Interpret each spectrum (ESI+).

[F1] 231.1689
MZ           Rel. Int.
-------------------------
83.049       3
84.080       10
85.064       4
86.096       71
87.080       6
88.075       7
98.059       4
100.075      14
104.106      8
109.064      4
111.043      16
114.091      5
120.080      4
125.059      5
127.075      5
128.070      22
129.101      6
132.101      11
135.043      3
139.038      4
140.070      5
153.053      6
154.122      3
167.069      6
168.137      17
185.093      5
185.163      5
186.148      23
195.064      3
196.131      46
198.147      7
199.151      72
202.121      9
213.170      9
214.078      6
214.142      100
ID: Likely formula C11H22N2O3 ([M+H]+, ion C11H23N2O3+). This scan alone may not settle the call. Confidence 0.78. Elutes at 119 s.
Peaks:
  214.142: C11H20NO3+
  196.131: C11H18NO2+
  186.148: C10H20NO2+
  185.163: C10H21N2O+
  168.137: C10H18NO+
  132.101: C6H14NO2+
  129.101: C6H13N2O+
  128.070: C6H10NO2+
  127.075: C7H11O2+
  125.059: C7H9O2+
  120.080: C8H10N+
  114.091: C6H12NO+
  111.043: C6H7O2+
  104.106: C5H14NO+
  100.075: C5H10NO+
  88.075: C4H10NO+
  87.080: C5H11O+
  86.096: C5H12N+
  85.064: C5H9O+
  84.080: C5H10N+

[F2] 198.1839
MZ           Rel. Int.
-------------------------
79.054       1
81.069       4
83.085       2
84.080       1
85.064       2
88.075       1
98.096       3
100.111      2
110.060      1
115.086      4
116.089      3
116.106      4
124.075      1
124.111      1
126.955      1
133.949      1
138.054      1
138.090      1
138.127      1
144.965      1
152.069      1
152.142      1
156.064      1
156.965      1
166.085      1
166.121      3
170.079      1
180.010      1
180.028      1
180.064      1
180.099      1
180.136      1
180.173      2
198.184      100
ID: Likely formula C12H23NO ([M+H]+, ion C12H24NO+). Elutes at 123 s.

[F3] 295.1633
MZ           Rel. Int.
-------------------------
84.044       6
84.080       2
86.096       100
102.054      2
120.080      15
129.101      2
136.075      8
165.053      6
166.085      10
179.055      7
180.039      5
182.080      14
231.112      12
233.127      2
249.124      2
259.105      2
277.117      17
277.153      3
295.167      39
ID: Tentatively H-Leu-Tyr-OH, CC(C)CC(N)C(=O)NC(Cc1ccc(O)cc1)C(=O)O or a related isomer (C15H22N2O4, [M+H]+). Likely class: Carboxylic acids and derivatives. Confidence 0.55. Elutes at 123 s.
Possible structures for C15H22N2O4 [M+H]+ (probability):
  H-Leu-Tyr-OH, CC(C)CC(N)C(=O)NC(Cc1ccc(O)cc1)C(=O)O (55%)
  Ile-Tyr, CCC(C)C(N)C(=O)NC(Cc1ccc(O)cc1)C(=O)O (11%)
  something else (34%)
Peaks:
  295.167: C15H23N2O4+ (precursor)
  231.112: C13H15N2O2+
  182.080: C9H12NO3+
  166.085: C9H12NO2+
  165.053: C9H9O3+
  136.075: C8H10NO+
  120.080: C8H10N+
  86.096: C5H12N+
  84.044: C4H6NO+

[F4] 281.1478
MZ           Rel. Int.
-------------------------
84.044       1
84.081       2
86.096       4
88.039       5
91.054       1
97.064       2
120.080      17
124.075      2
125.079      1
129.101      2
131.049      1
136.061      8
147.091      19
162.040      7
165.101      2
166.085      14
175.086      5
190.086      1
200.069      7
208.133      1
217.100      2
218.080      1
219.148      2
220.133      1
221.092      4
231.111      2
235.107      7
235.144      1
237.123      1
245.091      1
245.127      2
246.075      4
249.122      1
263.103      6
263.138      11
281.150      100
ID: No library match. Formula candidates: C14H21N2O4+ (60% of fragment height). Top candidate: [M+H]+ of C14H20N2O4. If C14H21N2O4+: assigned ions: 249.122 C13H17N2O3+, 245.127 C14H17N2O2+, 235.107 C12H15N2O3+, 231.111 C13H15N2O2+, 221.092 C11H13N2O3+, 220.133 C13H18NO2+, 219.148 C13H19N2O+, 218.080 C12H12NO3+, 208.133 C12H18NO2+, 200.069 C12H10NO2+, 175.086 C10H11N2O+, 166.085 C9H12NO2+, 165.101 C9H13N2O+, 147.091 C9H11N2+, 131.049 C9H7O+, 129.101 C6H13N2O+, 124.075 C7H10NO+, 120.080 C8H10N+, 97.064 C6H9O+, 91.054 C7H7+, 88.039 C3H6NO2+, 86.096 C5H12N+, 84.081 C5H10N+, 84.044 C4H6NO+. Mass differences fit H2O to 263.138, 2 H2O to 245.127, C2H6O to 235.107. Elutes at 125 s.

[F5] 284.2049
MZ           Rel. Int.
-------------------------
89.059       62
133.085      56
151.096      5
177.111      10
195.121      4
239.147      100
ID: Tentatively 3,6,9,12,15-Pentaoxaheptadecan-1-ol, CCOCCOCCOCCOCCOCCO (C12H26O6, [M+NH4]+). Likely class: Organooxygen compounds. Confidence 0.55. Elutes at 127 s.
Possible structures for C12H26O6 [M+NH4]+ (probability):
  3,6,9,12,15-Pentaoxaheptadecan-1-ol, CCOCCOCCOCCOCCOCCO (55%)
  something else (45%)
Peaks:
  239.147: C10H23O6+
  195.121: C8H19O5+
  151.096: C6H15O4+
  133.085: C6H13O3+
  89.059: C4H9O2+

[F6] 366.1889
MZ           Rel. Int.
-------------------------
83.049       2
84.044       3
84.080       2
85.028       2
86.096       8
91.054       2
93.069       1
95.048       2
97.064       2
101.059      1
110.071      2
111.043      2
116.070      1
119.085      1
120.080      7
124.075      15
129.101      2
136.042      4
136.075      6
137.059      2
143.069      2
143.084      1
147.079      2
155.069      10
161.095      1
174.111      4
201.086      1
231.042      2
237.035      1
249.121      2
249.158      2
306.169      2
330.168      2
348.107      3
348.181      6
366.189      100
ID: Best ion formula, uncertain: C19H28NO6+. Confidence 0.75. Elutes at 128 s.
Peaks:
  366.189: C19H28NO6+ (precursor)
  330.168: C19H24NO4+
  306.169: C17H24NO4+
  174.111: C8H16NO3+
  161.095: C11H13O+
  155.069: C8H11O3+
  147.079: C10H11O+
  143.084: C11H11+
  143.069: C7H11O3+
  137.059: C8H9O2+
  136.075: C8H10NO+
  124.075: C7H10NO+
  120.080: C8H10N+
  119.085: C9H11+
  116.070: C5H10NO2+
  111.043: C6H7O2+
  101.059: C5H9O2+
  97.064: C6H9O+
  95.048: C6H7O+
  93.069: C7H9+
  91.054: C7H7+
  86.096: C5H12N+
  85.028: C4H5O2+
  84.080: C5H10N+
  84.044: C4H6NO+
  83.049: C5H7O+

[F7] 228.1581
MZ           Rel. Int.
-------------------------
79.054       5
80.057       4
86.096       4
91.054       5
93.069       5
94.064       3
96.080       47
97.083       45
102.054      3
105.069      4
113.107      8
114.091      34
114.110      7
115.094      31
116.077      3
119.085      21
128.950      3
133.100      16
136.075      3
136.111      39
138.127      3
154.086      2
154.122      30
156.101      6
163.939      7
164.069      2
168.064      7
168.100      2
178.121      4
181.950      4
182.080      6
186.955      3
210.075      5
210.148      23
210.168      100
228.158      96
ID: Likely formula C12H21NO3 ([M+H]+, ion C12H22NO3+). Confidence 0.82. Elutes at 131 s.
Peaks:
  228.158: C12H22NO3+ (precursor)
  210.148: C12H20NO2+
  178.121: C11H16NO+
  156.101: C8H14NO2+
  154.122: C9H16NO+
  136.111: C9H14N+
  133.100: C10H13+
  119.085: C9H11+
  114.091: C6H12NO+
  105.069: C8H9+
  96.080: C6H10N+
  93.069: C7H9+
  91.054: C7H7+
  79.054: C6H7+

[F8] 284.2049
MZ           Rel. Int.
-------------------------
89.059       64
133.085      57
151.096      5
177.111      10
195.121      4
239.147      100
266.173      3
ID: Tentatively 3,6,9,12,15-Pentaoxaheptadecan-1-ol, CCOCCOCCOCCOCCOCCO (C12H26O6, [M+NH4]+). Confidence 0.55. Elutes at 132 s.
Possible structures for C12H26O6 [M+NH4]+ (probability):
  3,6,9,12,15-Pentaoxaheptadecan-1-ol, CCOCCOCCOCCOCCOCCO (55%)
  something else (45%)
Peaks:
  239.147: C10H23O6+
  195.121: C8H19O5+
  151.096: C6H15O4+
  133.085: C6H13O3+
  89.059: C4H9O2+

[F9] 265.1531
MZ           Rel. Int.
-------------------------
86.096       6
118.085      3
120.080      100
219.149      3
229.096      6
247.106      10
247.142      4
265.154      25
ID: Likely Phenylalanylvaline, CC(C)C(NC(=O)C(N)Cc1ccccc1)C(=O)O or a close isomer (C14H20N2O3, [M+H]+). Likely class: Carboxylic acids and derivatives. Confidence 0.79. Elutes at 135 s.
Possible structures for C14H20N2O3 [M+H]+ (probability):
  Phenylalanylvaline, CC(C)C(NC(=O)C(N)Cc1ccccc1)C(=O)O (79%)
  something else (21%)
Peaks:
  265.154: C14H21N2O3+ (precursor)
  247.142: C14H19N2O2+
  120.080: C8H10N+
  86.096: C5H12N+

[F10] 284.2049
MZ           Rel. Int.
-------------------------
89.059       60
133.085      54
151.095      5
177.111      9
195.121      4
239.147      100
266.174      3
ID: Tentatively 3,6,9,12,15-Pentaoxaheptadecan-1-ol, CCOCCOCCOCCOCCOCCO (C12H26O6, [M+NH4]+). Likely class: Organooxygen compounds. Confidence 0.55. Elutes at 138 s.
Possible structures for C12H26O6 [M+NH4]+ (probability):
  3,6,9,12,15-Pentaoxaheptadecan-1-ol, CCOCCOCCOCCOCCOCCO (55%)
  something else (45%)
Peaks:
  239.147: C10H23O6+
  151.095: C6H15O4+
  133.085: C6H13O3+
  89.059: C4H9O2+

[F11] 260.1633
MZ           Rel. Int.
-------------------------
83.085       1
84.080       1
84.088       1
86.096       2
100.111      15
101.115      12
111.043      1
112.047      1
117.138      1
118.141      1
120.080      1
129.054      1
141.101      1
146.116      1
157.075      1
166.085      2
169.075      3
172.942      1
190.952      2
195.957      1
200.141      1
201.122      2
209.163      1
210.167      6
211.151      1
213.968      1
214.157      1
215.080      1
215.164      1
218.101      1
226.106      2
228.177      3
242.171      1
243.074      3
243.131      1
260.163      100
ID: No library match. No confident formula. Low-mass fragments fit 166.085 C9H12NO2+, 120.080 C8H10N+, 117.138 C6H17N2+, 111.043 C6H7O2+, 100.111 C6H14N+, 86.096 C5H12N+, 84.080 C5H10N+. Elutes at 140 s.

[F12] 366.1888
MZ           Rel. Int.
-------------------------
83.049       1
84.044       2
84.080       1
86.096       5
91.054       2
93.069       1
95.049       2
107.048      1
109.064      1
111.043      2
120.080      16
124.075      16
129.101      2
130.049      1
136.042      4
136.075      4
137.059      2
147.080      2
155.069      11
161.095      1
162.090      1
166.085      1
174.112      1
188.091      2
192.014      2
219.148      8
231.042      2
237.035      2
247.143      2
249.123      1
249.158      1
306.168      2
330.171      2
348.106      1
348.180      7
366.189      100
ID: Best ion formula, uncertain: C19H28NO6+. Confidence 0.75. Elutes at 141 s.
Peaks:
  366.189: C19H28NO6+ (precursor)
  306.168: C17H24NO4+
  188.091: C8H14NO4+
  174.112: C8H16NO3+
  166.085: C9H12NO2+
  162.090: C10H12NO+
  161.095: C11H13O+
  155.069: C8H11O3+
  147.080: C10H11O+
  137.059: C8H9O2+
  136.075: C8H10NO+
  130.049: C5H8NO3+
  124.075: C7H10NO+
  120.080: C8H10N+
  111.043: C6H7O2+
  109.064: C7H9O+
  107.048: C7H7O+
  95.049: C6H7O+
  93.069: C7H9+
  91.054: C7H7+
  86.096: C5H12N+
  84.080: C5H10N+
  84.044: C4H6NO+
  83.049: C5H7O+

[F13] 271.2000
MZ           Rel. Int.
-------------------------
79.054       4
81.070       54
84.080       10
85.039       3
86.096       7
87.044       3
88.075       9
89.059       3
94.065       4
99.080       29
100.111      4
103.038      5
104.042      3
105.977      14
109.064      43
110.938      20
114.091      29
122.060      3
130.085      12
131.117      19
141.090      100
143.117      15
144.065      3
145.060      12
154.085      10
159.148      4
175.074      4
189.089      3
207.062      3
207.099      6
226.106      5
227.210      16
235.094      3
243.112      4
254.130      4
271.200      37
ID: Likely formula C14H26N2O3 ([M+H]+, ion C14H27N2O3+). Confidence 0.84. Elutes at 143 s.
Peaks:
  271.200: C14H27N2O3+ (precursor)
  227.210: C13H27N2O+
  154.085: C8H12NO2+
  145.060: C5H9N2O3+
  143.117: C7H15N2O+
  141.090: C8H13O2+
  131.117: C6H15N2O+
  130.085: C6H12NO2+
  114.091: C6H12NO+
  109.064: C7H9O+
  103.038: C4H7O3+
  99.080: C6H11O+
  94.065: C6H8N+
  88.075: C4H10NO+
  86.096: C5H12N+
  84.080: C5H10N+
  81.070: C6H9+
  79.054: C6H7+

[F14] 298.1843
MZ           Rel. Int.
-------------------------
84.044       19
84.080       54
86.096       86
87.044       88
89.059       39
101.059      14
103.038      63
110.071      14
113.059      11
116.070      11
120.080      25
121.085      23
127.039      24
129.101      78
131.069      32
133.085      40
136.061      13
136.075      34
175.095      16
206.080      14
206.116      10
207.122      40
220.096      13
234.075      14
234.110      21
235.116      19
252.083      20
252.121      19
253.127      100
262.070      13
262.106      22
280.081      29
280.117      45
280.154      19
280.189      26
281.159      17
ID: Best ion formula, uncertain: C12H28NO7+. Confidence 0.58. Elutes at 143 s.
Peaks:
  253.127: C10H21O7+
  235.116: C10H19O6+
  207.122: C9H19O5+
  136.075: C8H10NO+
  133.085: C6H13O3+
  131.069: C6H11O3+
  127.039: C6H7O3+
  121.085: C5H13O3+
  120.080: C8H10N+
  116.070: C5H10NO2+
  113.059: C6H9O2+
  103.038: C4H7O3+
  101.059: C5H9O2+
  89.059: C4H9O2+
  87.044: C4H7O2+
  86.096: C5H12N+
  84.080: C5H10N+
  84.044: C4H6NO+

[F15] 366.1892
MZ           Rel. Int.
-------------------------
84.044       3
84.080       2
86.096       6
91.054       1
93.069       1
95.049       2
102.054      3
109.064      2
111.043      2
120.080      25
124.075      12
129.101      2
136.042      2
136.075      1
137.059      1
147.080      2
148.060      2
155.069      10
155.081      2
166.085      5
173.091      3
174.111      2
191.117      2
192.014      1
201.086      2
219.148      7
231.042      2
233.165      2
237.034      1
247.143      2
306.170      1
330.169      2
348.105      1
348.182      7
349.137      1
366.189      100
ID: Best ion formula, uncertain: C19H28NO6+. This scan alone may not settle the call. Confidence 0.73. Elutes at 147 s.
Peaks:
  366.189: C19H28NO6+ (precursor)
  174.111: C8H16NO3+
  166.085: C9H12NO2+
  155.069: C8H11O3+
  148.060: C5H10NO4+
  147.080: C10H11O+
  137.059: C8H9O2+
  136.075: C8H10NO+
  124.075: C7H10NO+
  120.080: C8H10N+
  111.043: C6H7O2+
  109.064: C7H9O+
  102.054: C4H8NO2+
  95.049: C6H7O+
  93.069: C7H9+
  91.054: C7H7+
  86.096: C5H12N+
  84.080: C5H10N+
  84.044: C4H6NO+

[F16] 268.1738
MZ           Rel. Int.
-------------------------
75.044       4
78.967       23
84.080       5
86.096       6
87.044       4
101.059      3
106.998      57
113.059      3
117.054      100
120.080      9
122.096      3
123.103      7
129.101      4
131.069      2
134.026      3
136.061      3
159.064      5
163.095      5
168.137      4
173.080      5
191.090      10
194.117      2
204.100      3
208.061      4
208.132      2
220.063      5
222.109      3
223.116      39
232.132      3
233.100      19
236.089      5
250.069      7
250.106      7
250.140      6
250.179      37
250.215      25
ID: Best ion formula, uncertain: C11H26NO6+. Confidence 0.67. Elutes at 153 s.
Peaks:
  223.116: C9H19O6+
  191.090: C8H15O5+
  173.080: C8H13O4+
  163.095: C7H15O4+
  117.054: C5H9O3+
  106.998: C2H3O5+
  87.044: C4H7O2+

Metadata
Source given for the study: environmental samples
Mass spectrometer: Q Exactive
Preparation in this study: PPL solid-phase extraction of seawater and aerosol samples, methanol elution, LC-MS on Q Exactive.
This injection: time: bloom 3; material: seawater dissolved organic matter; extract: PPL solid-phase extraction, methanol elution
Data set: IIN - MART2018 Sea Spray Aerosol
Tags: Aerosol, DOM, Sea Spray Aerosol, Non-targted metabolomics
